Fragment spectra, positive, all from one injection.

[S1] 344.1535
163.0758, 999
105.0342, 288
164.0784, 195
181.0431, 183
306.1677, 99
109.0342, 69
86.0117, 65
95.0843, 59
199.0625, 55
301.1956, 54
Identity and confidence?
Ion formula probably C20H23O5+. What was isolated is the M+1 isotope of that ion. Confidence 0.52. RT = 173 s

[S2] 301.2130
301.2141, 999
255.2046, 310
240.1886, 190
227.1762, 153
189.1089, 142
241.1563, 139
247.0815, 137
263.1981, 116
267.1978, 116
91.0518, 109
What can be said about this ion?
Ion formula probably C18H30NaO2+. This ion alone may not settle the call. RT = 313 s

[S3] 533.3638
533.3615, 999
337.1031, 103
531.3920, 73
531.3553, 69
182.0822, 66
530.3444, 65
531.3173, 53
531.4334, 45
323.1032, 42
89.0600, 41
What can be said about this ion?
Small ions: 89.0600 C4H9O2+. RT = 342 s

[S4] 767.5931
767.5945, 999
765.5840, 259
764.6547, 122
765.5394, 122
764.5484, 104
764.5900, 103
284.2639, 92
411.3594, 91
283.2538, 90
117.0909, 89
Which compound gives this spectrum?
No confident match or formula. RT = 557 s

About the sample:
Organism or sample type: Homo sapiens
MS platform: maXis
Study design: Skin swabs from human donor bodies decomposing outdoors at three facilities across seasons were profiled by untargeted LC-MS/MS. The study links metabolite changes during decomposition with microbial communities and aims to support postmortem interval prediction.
This injection: extract: 80% methanol; material: skin swab; treatment: decomposition of donor body outdoors; method: reverse phase C18, positive ESI, maXis II; clinical group: deceased
Title: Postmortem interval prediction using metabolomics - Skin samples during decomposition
